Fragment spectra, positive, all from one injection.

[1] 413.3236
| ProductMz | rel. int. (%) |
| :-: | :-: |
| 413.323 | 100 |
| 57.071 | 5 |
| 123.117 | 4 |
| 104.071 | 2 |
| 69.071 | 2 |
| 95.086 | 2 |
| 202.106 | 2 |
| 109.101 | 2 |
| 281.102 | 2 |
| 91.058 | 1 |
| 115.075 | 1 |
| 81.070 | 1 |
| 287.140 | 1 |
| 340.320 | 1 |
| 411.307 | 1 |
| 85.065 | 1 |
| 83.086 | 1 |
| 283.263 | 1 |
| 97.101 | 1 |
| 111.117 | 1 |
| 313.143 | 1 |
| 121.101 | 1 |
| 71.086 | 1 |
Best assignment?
Tentatively 3-(3-hexadecoxy-2-hydroxypropoxy)propane-1,2-diol, CCCCCCCCCCCCCCCCOCC(O)COCC(O)CO or a related isomer (C22H46O5, [M+Na]+). Class: Glycerolipids. This ion alone may not settle the call. Confidence 0.52. It comes off at 11.7 min. Energy setting: 30.
Peaks:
- 57.071 C4H9+
- 69.071 C5H9+
- 71.086 C5H11+
- 81.070 C6H9+
- 83.086 C6H11+
- 85.065 C5H9O+
- 95.086 C7H11+
- 97.101 C7H13+
- 109.101 C8H13+
- 111.117 C8H15+
- 115.075 C6H11O2+
- 121.101 C9H13+
- 283.263 C18H35O2+
- 413.323 precursor

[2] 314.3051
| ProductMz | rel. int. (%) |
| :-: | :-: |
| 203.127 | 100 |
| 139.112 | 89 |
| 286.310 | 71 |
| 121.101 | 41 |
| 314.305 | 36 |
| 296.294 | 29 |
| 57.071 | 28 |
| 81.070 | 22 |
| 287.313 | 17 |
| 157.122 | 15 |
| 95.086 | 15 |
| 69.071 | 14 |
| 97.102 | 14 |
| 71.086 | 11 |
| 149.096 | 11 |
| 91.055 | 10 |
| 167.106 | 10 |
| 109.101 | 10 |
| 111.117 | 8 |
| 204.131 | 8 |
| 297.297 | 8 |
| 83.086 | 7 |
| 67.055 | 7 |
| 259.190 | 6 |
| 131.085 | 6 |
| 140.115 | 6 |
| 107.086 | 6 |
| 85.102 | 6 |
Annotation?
Best ion formula, uncertain: C19H40NO2+. Confidence 0.63. It comes off at 11.7 min. Energy setting: 30.
Peaks:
- 57.071 C4H9+
- 67.055 C5H7+
- 69.071 C5H9+
- 71.086 C5H11+
- 81.070 C6H9+
- 83.086 C6H11+
- 85.102 C6H13+
- 91.055 C7H7+
- 95.086 C7H11+
- 97.102 C7H13+
- 107.086 C8H11+
- 109.101 C8H13+
- 111.117 C8H15+
- 121.101 C9H13+
- 139.112 C9H15O+
- 157.122 C9H17O2+
- 296.294 C19H38NO+
- 314.305 precursor

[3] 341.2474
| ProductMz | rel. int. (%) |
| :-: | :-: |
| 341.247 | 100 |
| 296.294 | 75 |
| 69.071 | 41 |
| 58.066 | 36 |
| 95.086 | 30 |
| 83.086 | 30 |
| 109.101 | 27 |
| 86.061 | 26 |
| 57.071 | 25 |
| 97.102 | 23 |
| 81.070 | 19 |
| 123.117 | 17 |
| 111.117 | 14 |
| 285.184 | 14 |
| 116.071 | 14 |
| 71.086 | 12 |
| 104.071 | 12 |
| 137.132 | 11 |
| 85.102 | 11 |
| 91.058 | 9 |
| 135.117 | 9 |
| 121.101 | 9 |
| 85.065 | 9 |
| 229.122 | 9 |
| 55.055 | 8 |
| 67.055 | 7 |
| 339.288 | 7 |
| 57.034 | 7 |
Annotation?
The ion is C23H33O2+. This scan alone may not settle the call. Confidence 0.94. It comes off at 11.7 min. Energy setting: 30.
Peaks:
- 55.055 C4H7+
- 57.034 C3H5O+
- 57.071 C4H9+
- 67.055 C5H7+
- 69.071 C5H9+
- 71.086 C5H11+
- 81.070 C6H9+
- 83.086 C6H11+
- 85.065 C5H9O+
- 85.102 C6H13+
- 95.086 C7H11+
- 97.102 C7H13+
- 109.101 C8H13+
- 111.117 C8H15+
- 121.101 C9H13+
- 135.117 C10H15+
- 137.132 C10H17+
- 229.122 C15H17O2+
- 285.184 C19H25O2+
- 341.247 precursor
Possible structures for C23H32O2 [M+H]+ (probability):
- 2,6-ditert-butyl-4-[2-(4-hydroxyphenyl)propan-2-yl]phenol, CC(C)(C)c1cc(C(C)(C)c2ccc(O)cc2)cc(C(C)(C)C)c1O 0.22
- CC(C)(C)c1cc(C(C)(C)c2ccc(O)c(C(C)(C)C)c2)ccc1O 0.09
- 2,2`-Methylenebis(6-tert-butyl-p-cresol), Cc1cc(Cc2cc(C)cc(C(C)(C)C)c2O)c(O)c(C(C)(C)C)c1 0.08
- none of these 0.61

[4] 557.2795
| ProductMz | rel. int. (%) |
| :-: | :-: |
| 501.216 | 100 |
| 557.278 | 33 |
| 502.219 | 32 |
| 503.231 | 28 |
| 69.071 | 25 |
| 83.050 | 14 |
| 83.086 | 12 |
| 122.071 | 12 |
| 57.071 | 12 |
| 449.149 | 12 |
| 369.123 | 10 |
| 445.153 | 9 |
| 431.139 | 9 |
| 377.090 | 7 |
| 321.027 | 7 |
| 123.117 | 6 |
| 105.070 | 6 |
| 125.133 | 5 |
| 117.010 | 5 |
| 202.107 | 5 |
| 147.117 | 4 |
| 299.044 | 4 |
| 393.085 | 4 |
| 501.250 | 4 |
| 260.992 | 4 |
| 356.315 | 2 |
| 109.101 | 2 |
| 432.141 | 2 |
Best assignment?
Fragments with one fitting formula: 122.071 C6H8N3+, 105.070 C8H9+, 83.086 C6H11+, 83.050 C5H7O+, 69.071 C5H9+. It comes off at 11.7 min. Energy setting: 30.

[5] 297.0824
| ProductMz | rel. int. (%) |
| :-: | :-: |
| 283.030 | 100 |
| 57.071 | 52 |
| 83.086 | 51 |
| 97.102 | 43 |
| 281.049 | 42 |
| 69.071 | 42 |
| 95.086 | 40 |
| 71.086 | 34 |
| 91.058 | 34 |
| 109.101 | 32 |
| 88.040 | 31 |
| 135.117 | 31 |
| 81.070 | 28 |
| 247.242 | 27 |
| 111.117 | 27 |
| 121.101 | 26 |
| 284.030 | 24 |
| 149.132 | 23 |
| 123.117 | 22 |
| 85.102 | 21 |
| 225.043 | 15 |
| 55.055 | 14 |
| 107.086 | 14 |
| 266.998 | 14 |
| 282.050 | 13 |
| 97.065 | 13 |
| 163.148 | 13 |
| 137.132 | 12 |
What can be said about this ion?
Fragments with one fitting formula: 97.065 C6H9O+, 95.086 C7H11+, 88.040 C3H6NO2+, 85.102 C6H13+, 83.086 C6H11+, 81.070 C6H9+, 71.086 C5H11+, 69.071 C5H9+. It comes off at 11.7 min. Energy setting: 30.

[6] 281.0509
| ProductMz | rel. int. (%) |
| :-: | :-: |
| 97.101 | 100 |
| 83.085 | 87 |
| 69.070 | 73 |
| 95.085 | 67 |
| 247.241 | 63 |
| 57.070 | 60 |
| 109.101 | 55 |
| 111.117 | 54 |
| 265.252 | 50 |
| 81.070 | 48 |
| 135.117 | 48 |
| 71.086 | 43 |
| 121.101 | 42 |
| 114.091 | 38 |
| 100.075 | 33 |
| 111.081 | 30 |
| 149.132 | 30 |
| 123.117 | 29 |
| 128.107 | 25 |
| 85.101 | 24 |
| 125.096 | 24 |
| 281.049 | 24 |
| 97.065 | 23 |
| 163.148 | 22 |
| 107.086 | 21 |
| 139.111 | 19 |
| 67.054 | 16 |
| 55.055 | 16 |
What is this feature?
Fragments with one fitting formula: 71.086 C5H11+, 69.070 C5H9+, 67.054 C5H7+, 57.070 C4H9+, 55.055 C4H7+. It comes off at 11.7 min. Energy setting: 30.

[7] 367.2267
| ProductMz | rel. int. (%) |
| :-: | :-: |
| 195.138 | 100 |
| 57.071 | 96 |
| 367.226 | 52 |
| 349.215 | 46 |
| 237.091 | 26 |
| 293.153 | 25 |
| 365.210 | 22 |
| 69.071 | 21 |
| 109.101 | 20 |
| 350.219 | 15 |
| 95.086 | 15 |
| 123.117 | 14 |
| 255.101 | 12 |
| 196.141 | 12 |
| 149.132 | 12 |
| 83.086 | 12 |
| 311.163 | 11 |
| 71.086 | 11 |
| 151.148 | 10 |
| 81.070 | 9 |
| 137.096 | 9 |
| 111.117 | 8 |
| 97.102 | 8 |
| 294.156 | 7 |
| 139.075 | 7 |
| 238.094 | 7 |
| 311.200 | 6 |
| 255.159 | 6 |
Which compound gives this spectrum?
C24H31O3+; most likely C24H30O3 as [M+H]+. No structure assigned. Confidence 0.80. It comes off at 11.7 min. Energy setting: 30.
Peaks:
- 57.071 C4H9+
- 69.071 C5H9+
- 71.086 C5H11+
- 81.070 C6H9+
- 83.086 C6H11+
- 95.086 C7H11+
- 97.102 C7H13+
- 109.101 C8H13+
- 111.117 C8H15+
- 137.096 C9H13O+
- 139.075 C8H11O2+
- 149.132 C11H17+
- 151.148 C11H19+
- 195.138 C12H19O2+
- 237.091 C16H13O2+
- 311.200 C21H27O2+
- 367.226 precursor

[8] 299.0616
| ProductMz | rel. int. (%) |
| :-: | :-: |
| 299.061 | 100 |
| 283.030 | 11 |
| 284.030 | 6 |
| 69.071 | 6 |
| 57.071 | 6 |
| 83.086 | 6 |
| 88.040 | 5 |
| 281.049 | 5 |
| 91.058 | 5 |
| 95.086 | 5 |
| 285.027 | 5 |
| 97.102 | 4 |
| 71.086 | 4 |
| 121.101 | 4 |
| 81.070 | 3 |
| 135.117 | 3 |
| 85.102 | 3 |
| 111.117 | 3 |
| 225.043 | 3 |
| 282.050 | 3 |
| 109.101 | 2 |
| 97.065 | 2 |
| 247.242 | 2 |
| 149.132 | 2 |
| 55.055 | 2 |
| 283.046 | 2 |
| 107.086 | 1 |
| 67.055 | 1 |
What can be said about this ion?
Fragments with one fitting formula: 97.102 C7H13+, 97.065 C6H9O+, 95.086 C7H11+, 88.040 C3H6NO2+, 85.102 C6H13+, 83.086 C6H11+, 81.070 C6H9+, 71.086 C5H11+, 69.071 C5H9+, 67.055 C5H7+. It comes off at 11.8 min. Energy setting: 30.

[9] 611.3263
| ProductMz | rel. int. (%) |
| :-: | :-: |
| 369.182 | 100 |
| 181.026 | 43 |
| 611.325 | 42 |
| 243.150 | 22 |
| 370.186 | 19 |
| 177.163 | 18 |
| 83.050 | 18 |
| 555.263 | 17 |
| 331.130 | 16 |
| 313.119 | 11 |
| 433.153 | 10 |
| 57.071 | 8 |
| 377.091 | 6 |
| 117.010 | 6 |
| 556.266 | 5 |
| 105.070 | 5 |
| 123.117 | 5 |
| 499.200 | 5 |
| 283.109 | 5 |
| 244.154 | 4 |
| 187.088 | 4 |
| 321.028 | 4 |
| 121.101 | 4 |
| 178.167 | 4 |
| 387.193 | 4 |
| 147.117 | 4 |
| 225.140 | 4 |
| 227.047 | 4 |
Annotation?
Fragments with one fitting formula: 105.070 C8H9+, 83.050 C5H7O+. It comes off at 11.8 min. Energy setting: 30.

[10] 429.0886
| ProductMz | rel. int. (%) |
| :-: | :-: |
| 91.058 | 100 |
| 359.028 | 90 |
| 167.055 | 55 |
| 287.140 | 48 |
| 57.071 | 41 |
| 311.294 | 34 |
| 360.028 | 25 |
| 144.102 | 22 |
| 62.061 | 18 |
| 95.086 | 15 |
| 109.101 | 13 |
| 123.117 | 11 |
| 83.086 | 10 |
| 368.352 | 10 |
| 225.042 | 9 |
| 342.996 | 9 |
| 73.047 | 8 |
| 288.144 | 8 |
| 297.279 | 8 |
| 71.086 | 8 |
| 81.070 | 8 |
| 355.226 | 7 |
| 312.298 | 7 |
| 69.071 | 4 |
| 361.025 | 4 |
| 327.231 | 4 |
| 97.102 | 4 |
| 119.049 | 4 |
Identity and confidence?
Likely metal adduct ion. Confidence 0.97. The spectrum may be mixed. It comes off at 11.8 min. Energy setting: 30.

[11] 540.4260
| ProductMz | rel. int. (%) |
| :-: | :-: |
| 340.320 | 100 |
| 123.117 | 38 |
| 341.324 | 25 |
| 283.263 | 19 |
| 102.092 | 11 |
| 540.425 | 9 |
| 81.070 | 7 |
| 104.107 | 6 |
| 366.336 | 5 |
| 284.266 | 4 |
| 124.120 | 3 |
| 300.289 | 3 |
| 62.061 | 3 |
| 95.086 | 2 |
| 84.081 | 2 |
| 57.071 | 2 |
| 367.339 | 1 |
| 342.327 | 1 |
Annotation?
C31H58NO6+; most likely C31H57NO6 as [M+H]+. No structure assigned. It comes off at 11.8 min. Energy setting: 30.

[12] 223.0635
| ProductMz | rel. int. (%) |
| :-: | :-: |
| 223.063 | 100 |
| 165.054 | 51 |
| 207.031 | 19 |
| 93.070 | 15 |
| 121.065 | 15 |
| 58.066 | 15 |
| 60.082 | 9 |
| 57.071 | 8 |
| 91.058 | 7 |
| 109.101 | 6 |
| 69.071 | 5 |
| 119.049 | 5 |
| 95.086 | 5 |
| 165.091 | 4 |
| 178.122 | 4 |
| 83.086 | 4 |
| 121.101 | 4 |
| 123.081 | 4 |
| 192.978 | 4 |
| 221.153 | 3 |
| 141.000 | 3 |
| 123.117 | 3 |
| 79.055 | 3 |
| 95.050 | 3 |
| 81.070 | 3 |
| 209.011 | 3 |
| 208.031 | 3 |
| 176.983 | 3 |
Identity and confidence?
Fragments with one fitting formula: 121.065 C8H9O+, 95.086 C7H11+, 95.050 C6H7O+, 93.070 C7H9+, 83.086 C6H11+, 81.070 C6H9+, 79.055 C6H7+, 69.071 C5H9+. It comes off at 11.8 min. Energy setting: 30.

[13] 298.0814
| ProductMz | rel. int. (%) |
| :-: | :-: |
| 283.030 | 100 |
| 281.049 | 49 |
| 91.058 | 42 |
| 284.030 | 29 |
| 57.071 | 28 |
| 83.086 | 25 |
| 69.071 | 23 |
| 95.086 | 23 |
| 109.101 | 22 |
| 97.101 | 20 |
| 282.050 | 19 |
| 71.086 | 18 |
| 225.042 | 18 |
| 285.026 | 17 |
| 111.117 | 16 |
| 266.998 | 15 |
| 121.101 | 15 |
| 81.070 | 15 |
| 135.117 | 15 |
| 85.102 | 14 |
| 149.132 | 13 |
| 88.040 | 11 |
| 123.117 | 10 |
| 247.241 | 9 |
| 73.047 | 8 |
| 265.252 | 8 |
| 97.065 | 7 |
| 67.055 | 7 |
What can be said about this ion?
Fragments with one fitting formula: 97.101 C7H13+, 97.065 C6H9O+, 95.086 C7H11+, 88.040 C3H6NO2+, 85.102 C6H13+, 83.086 C6H11+, 81.070 C6H9+, 71.086 C5H11+, 69.071 C5H9+, 67.055 C5H7+. It comes off at 11.8 min. Energy setting: 30.

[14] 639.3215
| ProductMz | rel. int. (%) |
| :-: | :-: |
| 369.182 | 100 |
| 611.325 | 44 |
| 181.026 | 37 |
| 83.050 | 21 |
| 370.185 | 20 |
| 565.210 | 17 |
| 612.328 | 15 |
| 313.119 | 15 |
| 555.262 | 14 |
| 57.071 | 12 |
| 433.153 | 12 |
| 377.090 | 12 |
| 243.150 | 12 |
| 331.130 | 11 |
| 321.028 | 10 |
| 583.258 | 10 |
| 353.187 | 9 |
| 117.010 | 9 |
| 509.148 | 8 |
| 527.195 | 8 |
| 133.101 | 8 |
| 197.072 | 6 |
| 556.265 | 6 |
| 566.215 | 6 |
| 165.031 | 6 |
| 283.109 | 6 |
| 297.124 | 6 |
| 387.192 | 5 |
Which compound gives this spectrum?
Fragments with one fitting formula: 133.101 C10H13+, 83.050 C5H7O+. It comes off at 11.8 min. Energy setting: 30.

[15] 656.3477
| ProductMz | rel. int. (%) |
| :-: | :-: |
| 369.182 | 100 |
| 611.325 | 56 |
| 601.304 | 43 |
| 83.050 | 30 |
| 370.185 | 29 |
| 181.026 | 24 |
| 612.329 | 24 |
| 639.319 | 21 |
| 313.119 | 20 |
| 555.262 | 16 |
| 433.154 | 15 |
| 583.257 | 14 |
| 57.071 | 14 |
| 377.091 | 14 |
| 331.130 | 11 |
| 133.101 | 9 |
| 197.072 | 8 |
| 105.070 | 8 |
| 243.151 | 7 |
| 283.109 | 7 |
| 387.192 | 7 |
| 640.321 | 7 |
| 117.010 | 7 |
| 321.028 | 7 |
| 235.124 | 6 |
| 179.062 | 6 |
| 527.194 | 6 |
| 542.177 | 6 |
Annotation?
Fragments with one fitting formula: 133.101 C10H13+, 105.070 C8H9+, 83.050 C5H7O+. It comes off at 11.8 min. Energy setting: 30.

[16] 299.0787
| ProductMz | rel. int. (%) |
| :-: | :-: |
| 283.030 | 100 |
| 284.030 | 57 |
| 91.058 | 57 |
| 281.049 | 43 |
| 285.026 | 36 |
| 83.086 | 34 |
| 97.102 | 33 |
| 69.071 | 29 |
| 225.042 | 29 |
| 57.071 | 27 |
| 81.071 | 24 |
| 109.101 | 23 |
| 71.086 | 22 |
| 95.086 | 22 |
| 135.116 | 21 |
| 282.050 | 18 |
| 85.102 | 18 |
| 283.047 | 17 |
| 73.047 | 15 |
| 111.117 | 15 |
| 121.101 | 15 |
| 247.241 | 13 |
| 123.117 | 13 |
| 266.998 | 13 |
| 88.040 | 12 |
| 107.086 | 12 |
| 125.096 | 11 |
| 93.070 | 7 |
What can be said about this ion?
Fragments with one fitting formula: 125.096 C8H13O+, 121.101 C9H13+, 111.117 C8H15+, 109.101 C8H13+, 107.086 C8H11+, 97.102 C7H13+, 95.086 C7H11+, 93.070 C7H9+, 88.040 C3H6NO2+, 85.102 C6H13+, 83.086 C6H11+, 81.071 C6H9+, 71.086 C5H11+, 69.071 C5H9+. The spectrum may be mixed. It comes off at 11.8 min. Energy setting: 30.

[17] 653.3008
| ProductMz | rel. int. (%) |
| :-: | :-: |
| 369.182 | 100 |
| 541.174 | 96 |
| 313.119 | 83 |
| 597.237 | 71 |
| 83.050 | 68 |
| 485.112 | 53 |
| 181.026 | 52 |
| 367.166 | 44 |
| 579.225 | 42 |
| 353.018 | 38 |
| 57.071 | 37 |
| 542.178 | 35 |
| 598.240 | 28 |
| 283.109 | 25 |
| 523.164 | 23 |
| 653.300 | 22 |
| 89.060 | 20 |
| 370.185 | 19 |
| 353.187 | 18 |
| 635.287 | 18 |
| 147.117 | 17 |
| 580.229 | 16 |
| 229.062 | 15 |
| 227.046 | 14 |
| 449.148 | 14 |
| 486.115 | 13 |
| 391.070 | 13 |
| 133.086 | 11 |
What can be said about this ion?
Fragments with one fitting formula: 147.117 C11H15+, 133.086 C6H13O3+, 89.060 C4H9O2+, 83.050 C5H7O+. It comes off at 11.8 min. Energy setting: 30.

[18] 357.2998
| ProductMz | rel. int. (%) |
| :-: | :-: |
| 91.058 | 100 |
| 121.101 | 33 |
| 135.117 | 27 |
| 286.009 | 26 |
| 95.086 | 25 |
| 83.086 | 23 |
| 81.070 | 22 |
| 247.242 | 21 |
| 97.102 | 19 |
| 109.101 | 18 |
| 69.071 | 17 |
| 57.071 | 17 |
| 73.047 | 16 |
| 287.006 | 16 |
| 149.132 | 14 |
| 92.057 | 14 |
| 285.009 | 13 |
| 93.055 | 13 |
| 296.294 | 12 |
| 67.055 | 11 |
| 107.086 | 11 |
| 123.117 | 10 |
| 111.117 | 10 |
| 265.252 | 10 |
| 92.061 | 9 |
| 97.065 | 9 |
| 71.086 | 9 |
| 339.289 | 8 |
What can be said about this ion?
The ion is C21H41O4+. Class: Glycerolipids. Confidence 1.00. The spectrum may be mixed. It comes off at 11.8 min. Energy setting: 30.
Peaks:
- 57.071 C4H9+
- 67.055 C5H7+
- 69.071 C5H9+
- 71.086 C5H11+
- 81.070 C6H9+
- 83.086 C6H11+
- 93.055 C3H9O3+
- 95.086 C7H11+
- 97.065 C6H9O+
- 97.102 C7H13+
- 107.086 C8H11+
- 109.101 C8H13+
- 111.117 C8H15+
- 121.101 C9H13+
- 135.117 C10H15+
- 149.132 C11H17+
- 247.242 C18H31+
- 339.289 C21H39O3+

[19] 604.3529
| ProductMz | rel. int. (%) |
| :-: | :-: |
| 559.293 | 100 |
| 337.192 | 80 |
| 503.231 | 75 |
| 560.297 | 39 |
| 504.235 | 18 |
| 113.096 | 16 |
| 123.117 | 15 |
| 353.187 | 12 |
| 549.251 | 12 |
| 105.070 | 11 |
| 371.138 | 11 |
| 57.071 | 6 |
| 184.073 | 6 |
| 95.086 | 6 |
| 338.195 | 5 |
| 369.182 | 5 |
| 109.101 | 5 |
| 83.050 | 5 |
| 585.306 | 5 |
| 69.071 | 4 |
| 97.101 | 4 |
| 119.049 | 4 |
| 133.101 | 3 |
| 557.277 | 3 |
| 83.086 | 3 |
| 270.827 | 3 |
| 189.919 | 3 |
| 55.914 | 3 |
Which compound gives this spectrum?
Fragments with one fitting formula: 113.096 C7H13O+, 105.070 C8H9+, 95.086 C7H11+. It comes off at 11.8 min. Energy setting: 30.

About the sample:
Sample origin: Cricetulus griseus
Mass spectrometer: Thermo Q Exactive Orbitrap
Extract: acidified chloroform/methanol (1:2)
Material: Golgi membrane from CHO cells
Sample metadata: Golgi membrane sample; chromatography: Reversed phase; ACQUITY BEH C8 column (2.1 × 100 mm, 1.7 µm)
Title: Analysis of short chain phosphatidylcholine (PC) on the Golgi membrane
Repository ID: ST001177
